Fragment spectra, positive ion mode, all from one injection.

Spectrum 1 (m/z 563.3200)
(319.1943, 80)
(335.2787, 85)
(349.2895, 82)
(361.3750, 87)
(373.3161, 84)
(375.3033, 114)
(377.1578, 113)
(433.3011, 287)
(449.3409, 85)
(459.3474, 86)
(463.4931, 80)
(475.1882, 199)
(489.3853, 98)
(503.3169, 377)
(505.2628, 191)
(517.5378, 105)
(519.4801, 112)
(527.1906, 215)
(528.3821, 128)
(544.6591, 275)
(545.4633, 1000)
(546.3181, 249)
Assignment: Tentative composition C31H47O9+. Much of the strong signal is not assigned to this ion. tR 11.4 min.

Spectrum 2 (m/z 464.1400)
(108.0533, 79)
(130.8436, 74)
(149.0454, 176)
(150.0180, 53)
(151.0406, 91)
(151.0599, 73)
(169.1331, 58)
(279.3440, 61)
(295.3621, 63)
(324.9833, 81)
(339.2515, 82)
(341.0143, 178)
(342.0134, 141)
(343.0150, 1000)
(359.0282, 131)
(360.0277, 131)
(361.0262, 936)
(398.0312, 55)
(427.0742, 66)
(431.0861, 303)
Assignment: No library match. No confident formula. Small ions: 169.1331 C9H17N2O+, 149.0454 C6H5N4O+. tR 16.6 min.

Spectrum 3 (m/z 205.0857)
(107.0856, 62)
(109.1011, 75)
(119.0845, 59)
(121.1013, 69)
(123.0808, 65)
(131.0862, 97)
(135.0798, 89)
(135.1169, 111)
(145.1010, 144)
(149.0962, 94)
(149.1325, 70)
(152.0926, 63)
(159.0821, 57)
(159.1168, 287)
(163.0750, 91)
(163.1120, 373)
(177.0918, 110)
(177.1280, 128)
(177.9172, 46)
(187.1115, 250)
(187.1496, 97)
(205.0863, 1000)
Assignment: Tentative composition C12H13O3+. Possibly formed in the source. tR 17.4 min.

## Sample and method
Sample origin: Homo sapiens
Acquired on: LTQ Orbitrap Velos
This injection: treatment: mock infection (no virus); method: lipidomics LC-MS/MS positive mode, LTQ Orbitrap Velos; material: hepatocarcinoma cell line cells; extract: chloroform/methanol lipid phase (MPLEx); time: 0 h
Project: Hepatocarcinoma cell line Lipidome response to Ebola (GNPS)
